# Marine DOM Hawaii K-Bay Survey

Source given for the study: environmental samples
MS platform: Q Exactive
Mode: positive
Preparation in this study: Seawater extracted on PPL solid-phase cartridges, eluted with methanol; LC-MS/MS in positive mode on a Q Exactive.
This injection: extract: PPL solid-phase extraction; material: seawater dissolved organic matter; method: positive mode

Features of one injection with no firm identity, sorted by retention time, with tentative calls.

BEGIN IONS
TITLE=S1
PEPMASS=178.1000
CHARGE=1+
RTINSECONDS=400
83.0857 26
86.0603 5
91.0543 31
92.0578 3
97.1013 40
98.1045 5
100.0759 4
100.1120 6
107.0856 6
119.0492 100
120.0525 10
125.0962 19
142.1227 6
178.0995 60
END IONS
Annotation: Tentatively 8-chlorooctanamide, NC(=O)CCCCCCCCl (C8H16ClNO, [M+H]+).
Annotated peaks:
83.0857 = C6H11+ loss of C2H6ClNO
86.0603 = C4H8NO+ loss of C4H9Cl
97.1013 = C7H13+ loss of CH4ClNO
100.1120 = C6H14N+ loss of C2H3ClO
142.1227 = C8H16NO+ loss of HCl
178.0995 = C8H17ClNO+ precursor
Possible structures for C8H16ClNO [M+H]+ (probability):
8-chlorooctanamide, NC(=O)CCCCCCCCl 0.52
not listed 0.48

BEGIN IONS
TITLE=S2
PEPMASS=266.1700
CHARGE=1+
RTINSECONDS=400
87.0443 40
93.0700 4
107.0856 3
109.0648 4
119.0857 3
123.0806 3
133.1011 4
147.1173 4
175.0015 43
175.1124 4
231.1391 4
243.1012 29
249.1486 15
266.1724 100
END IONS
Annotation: Small ions: 147.1173 C11H15+, 133.1011 C10H13+, 119.0857 C9H11+, 107.0856 C8H11+, 93.0700 C7H9+, 87.0443 C4H7O2+.

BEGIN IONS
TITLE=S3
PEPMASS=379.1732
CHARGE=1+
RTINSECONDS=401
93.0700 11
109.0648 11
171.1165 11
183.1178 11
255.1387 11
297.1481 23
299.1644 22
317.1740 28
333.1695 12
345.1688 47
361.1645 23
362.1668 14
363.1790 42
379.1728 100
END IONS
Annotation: Likely calcium adduct ion: CaC15H33NO5S+.

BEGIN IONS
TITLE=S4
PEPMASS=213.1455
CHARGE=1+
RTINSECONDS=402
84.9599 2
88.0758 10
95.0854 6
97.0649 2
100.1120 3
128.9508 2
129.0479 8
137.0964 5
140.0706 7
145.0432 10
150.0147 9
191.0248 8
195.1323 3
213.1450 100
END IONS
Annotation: The ion is C10H22NaO3+. This ion alone may not settle the call.

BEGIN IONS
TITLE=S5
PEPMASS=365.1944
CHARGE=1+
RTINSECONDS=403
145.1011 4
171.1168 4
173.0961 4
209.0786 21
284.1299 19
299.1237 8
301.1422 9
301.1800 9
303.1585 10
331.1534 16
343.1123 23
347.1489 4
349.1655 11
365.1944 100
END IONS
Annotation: Ion C20H29O6+, likely [M+H]+ of C20H28O6; structure open.
Annotated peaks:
145.1011 = C11H13+
171.1168 = C13H15+
173.0961 = C12H13O+
301.1422 = C18H21O4+ loss of C2H8O2
301.1800 = C19H25O3+ loss of CH2O2 + H2O
303.1585 = C18H23O4+ loss of C2H6O2
331.1534 = C19H23O5+ loss of CH6O
349.1655 = C19H25O6+ loss of CH4
365.1944 = C20H29O6+ precursor

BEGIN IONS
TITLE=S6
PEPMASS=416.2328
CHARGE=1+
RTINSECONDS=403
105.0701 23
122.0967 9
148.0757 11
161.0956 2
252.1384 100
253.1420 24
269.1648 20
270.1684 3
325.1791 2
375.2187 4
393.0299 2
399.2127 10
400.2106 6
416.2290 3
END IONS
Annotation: Ion C26H30N3O2+, likely [M+H]+ of C26H29N3O2; structure open. Class: Benzene and substituted derivatives. This scan alone may not settle the call.
Annotated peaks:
105.0701 = C8H9+
122.0967 = C8H12N+
148.0757 = C9H10NO+
252.1384 = C17H18NO+
269.1648 = C17H21N2O+
416.2290 = C26H30N3O2+ precursor
Possible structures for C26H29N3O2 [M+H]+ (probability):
Molleurea A, O=C(NCCc1ccccc1)NCCc1ccccc1C(=O)NCCc1ccccc1 0.42
NCCc1ccccc1C(=O)NCCc1ccccc1C(=O)NCCc1ccccc1 (in silico) 0.03
not listed 0.55

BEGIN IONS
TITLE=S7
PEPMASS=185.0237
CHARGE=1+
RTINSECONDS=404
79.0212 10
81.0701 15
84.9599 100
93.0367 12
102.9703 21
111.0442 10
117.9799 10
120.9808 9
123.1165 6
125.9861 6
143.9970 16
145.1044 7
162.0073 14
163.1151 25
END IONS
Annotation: Likely calcium adduct ion: CaC5H9N2O3+. This scan alone may not settle the call.

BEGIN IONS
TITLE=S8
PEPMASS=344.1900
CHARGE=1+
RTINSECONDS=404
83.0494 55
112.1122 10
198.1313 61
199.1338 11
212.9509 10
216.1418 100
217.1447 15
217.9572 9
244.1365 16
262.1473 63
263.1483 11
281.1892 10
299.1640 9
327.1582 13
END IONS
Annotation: Ion C17H30NO4S+, likely [M+H]+ of C17H29NO4S; structure open.
Annotated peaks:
83.0494 = C5H7O+
112.1122 = C7H14N+
198.1313 = C11H20NS+
216.1418 = C11H22NOS+
244.1365 = C12H22NO2S+
262.1473 = C12H24NO3S+ loss of C5H6O

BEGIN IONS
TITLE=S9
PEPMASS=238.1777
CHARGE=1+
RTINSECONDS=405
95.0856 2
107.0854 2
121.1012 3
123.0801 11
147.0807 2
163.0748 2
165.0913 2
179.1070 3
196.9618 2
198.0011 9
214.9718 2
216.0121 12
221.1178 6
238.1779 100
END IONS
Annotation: Ion formula probably C12H25NNaO2+. This scan alone may not settle the call.

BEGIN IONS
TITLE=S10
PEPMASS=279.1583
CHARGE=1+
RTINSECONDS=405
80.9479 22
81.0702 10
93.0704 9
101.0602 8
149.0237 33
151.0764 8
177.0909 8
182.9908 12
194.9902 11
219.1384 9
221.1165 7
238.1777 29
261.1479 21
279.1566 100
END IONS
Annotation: Neutral losses: H2O to 261.1479, C2H4O2 to 219.1384. Small ions: 151.0764 C9H11O2+, 101.0602 C5H9O2+, 93.0704 C7H9+, 81.0702 C6H9+.

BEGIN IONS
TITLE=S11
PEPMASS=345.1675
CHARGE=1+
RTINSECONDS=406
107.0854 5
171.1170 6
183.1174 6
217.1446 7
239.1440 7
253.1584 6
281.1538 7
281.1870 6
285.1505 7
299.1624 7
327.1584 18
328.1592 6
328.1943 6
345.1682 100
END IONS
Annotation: Ion formula probably C20H25O5+. This scan alone may not settle the call.
Annotated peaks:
107.0854 = C8H11+
171.1170 = C13H15+
183.1174 = C14H15+
239.1440 = C17H19O+
253.1584 = C18H21O+ loss of C2H4O4
281.1538 = C19H21O2+ loss of CH2O2 + H2O
299.1624 = C19H23O3+ loss of CH2O2
327.1584 = C20H23O4+ loss of H2O
345.1682 = C20H25O5+ precursor

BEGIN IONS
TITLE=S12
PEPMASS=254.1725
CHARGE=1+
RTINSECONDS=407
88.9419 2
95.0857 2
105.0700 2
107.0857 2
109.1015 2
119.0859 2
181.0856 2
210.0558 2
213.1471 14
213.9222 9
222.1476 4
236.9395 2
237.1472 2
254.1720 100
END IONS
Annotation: Neutral losses: NH3 to 237.1472, CH4O to 222.1476.

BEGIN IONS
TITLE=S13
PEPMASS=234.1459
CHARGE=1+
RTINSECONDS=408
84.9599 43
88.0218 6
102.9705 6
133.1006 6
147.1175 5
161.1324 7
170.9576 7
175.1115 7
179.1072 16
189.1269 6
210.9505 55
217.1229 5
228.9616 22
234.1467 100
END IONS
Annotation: Ion formula probably C12H21NNaO2+. This ion alone may not settle the call. Some main peaks are unassigned, so the spectrum may be mixed.

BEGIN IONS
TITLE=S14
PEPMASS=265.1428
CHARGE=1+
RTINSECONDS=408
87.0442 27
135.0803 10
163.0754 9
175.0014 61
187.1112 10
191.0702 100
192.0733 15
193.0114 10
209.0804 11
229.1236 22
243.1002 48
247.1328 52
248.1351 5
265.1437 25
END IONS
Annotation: Ion C15H21O4+, likely [M+H]+ of C15H20O4; structure open.
Annotated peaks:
87.0442 = C4H7O2+
135.0803 = C9H11O+
163.0754 = C10H11O2+
187.1112 = C13H15O+ loss of C2H6O3
191.0702 = C11H11O3+ loss of C4H10O
209.0804 = C11H13O4+ loss of C4H8
229.1236 = C15H17O2+ loss of 2 H2O
247.1328 = C15H19O3+ loss of H2O
265.1437 = C15H21O4+ precursor

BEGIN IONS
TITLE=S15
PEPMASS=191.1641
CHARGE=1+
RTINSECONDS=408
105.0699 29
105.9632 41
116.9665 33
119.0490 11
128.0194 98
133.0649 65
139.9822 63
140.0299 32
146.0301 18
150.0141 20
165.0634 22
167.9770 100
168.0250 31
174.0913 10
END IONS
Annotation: Ion formula probably C10H23O3+. This scan alone may not settle the call. Some main peaks are unassigned, so the spectrum may be mixed.

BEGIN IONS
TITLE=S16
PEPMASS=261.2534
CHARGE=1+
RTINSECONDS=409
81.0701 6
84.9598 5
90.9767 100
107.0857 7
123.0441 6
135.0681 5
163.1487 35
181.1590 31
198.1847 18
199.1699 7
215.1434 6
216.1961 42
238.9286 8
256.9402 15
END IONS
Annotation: Neutral losses: C2H7N to 216.1961.

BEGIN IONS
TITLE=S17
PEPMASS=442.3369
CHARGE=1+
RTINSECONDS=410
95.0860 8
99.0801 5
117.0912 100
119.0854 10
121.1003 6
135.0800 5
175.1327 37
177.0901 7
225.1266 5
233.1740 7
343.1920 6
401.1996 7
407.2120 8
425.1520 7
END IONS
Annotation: [M+NH4]+ of C21H44O8, probably PPG (7), CC(O)COC(C)COC(C)COC(C)COC(C)COC(C)COC(C)CO. Class: Organooxygen compounds.
Annotated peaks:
95.0860 = C7H11+
99.0801 = C6H11O+
117.0912 = C6H13O2+
119.0854 = C9H11+
121.1003 = C9H13+
135.0800 = C9H11O+
175.1327 = C9H19O3+
177.0901 = C11H13O2+
233.1740 = C12H25O4+
Possible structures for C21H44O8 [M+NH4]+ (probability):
PPG (7), CC(O)COC(C)COC(C)COC(C)COC(C)COC(C)COC(C)CO 0.80
not listed 0.20

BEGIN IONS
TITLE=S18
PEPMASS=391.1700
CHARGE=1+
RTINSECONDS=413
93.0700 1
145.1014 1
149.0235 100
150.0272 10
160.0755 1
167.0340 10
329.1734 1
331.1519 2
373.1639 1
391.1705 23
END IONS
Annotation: Formula candidates: C16H27N2O9+ (90% of fragment height).

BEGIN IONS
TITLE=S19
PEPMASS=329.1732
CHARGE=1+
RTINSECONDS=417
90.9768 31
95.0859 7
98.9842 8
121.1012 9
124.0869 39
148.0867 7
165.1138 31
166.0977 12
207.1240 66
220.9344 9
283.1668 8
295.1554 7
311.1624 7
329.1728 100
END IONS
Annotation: Ion formula probably C20H25O4+. This scan alone may not settle the call.

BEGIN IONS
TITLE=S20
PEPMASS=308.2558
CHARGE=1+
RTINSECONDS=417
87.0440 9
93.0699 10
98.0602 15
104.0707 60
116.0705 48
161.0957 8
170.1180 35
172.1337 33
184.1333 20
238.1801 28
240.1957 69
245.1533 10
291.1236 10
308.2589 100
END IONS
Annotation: Ion formula probably C19H34NO2+.
Annotated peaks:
87.0440 = C4H7O2+
93.0699 = C7H9+
98.0602 = C5H8NO+
104.0707 = C4H10NO2+
116.0705 = C5H10NO2+
161.0957 = C11H13O+
170.1180 = C9H16NO2+
172.1337 = C9H18NO2+
184.1333 = C10H18NO2+
238.1801 = C14H24NO2+ loss of C5H10
240.1957 = C14H26NO2+ loss of C5H8
308.2589 = C19H34NO2+ precursor

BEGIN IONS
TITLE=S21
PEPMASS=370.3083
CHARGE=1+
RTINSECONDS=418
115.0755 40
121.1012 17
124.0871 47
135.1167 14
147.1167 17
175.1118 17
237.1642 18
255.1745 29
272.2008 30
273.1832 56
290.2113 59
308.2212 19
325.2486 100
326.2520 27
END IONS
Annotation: Small ions: 147.1167 C11H15+, 135.1167 C10H15+, 121.1012 C9H13+.

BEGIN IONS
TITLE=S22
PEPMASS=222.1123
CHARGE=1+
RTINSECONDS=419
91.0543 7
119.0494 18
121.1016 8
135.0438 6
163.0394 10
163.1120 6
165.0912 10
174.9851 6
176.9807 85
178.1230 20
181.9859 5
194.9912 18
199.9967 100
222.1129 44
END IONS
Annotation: Ion formula probably C12H16NO3+. This scan alone may not settle the call. Some main peaks are unassigned, so the spectrum may be mixed.

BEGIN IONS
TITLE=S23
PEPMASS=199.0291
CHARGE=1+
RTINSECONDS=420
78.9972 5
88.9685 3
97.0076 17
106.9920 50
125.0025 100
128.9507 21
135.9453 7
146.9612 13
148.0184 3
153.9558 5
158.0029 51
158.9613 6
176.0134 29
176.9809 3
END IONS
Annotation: Likely inorganic or metal-containing ion. This scan alone may not settle the call.

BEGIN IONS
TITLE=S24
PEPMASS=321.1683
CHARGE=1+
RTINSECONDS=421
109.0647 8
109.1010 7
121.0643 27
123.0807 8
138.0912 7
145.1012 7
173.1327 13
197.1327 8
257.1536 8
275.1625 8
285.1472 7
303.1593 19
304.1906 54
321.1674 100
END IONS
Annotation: Ion formula probably C18H25O5+. This scan alone may not settle the call.
Annotated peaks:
109.0647 = C7H9O+
109.1010 = C8H13+
121.0643 = C8H9O+
123.0807 = C8H11O+
145.1012 = C11H13+
173.1327 = C13H17+
197.1327 = C15H17+
257.1536 = C17H21O2+ loss of CH2O2 + H2O
275.1625 = C17H23O3+ loss of CH2O2
285.1472 = C18H21O3+ loss of 2 H2O
303.1593 = C18H23O4+ loss of H2O
321.1674 = C18H25O5+ precursor

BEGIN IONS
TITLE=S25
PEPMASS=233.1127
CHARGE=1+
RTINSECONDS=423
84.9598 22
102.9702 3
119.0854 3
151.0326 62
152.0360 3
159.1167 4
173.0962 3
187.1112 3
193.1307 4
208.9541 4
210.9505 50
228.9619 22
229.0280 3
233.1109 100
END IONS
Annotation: Ion C13H17N2S+, likely [M+H]+ of C13H16N2S; structure open.

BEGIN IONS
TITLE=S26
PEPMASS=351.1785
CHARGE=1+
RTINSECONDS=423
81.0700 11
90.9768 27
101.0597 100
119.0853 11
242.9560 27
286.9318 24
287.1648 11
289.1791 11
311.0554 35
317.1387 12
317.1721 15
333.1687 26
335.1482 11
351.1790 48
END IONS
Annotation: Ion formula probably C19H27O6+. This scan alone may not settle the call.
Annotated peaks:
81.0700 = C6H9+
101.0597 = C5H9O2+
119.0853 = C9H11+
287.1648 = C18H23O3+ loss of CH2O2 + H2O
289.1791 = C18H25O3+ loss of CH2O3
317.1387 = C18H21O5+ loss of CH6O
333.1687 = C19H25O5+ loss of H2O
335.1482 = C18H23O6+ loss of CH4
351.1790 = C19H27O6+ precursor

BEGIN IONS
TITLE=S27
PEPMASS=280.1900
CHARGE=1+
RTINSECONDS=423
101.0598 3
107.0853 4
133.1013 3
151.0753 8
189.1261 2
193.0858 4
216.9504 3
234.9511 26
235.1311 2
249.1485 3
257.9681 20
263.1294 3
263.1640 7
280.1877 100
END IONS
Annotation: Neutral losses: NH3 to 263.1640, CH5N to 249.1485. Small ions: 133.1013 C10H13+, 107.0853 C8H11+.

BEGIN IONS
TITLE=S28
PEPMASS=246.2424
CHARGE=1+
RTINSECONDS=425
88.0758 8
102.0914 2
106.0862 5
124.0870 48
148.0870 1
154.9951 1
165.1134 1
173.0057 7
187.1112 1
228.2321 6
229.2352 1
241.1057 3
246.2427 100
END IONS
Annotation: The ion is C14H32NO2+.

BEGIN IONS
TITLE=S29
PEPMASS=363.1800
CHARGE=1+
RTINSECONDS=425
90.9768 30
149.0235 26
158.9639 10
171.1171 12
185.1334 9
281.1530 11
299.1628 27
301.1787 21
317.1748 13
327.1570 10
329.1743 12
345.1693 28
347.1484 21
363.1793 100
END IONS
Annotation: Ion C20H27O6+, likely [M+H]+ of C20H26O6; structure open.
Annotated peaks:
149.0235 = C8H5O3+
171.1171 = C13H15+
185.1334 = C14H17+
281.1530 = C19H21O2+ loss of CH6O4
299.1628 = C19H23O3+ loss of CH2O2 + H2O
301.1787 = C19H25O3+ loss of CH2O3
317.1748 = C19H25O4+ loss of CH2O2
327.1570 = C20H23O4+ loss of 2 H2O
345.1693 = C20H25O5+ loss of H2O
347.1484 = C19H23O6+ loss of CH4
363.1793 = C20H27O6+ precursor
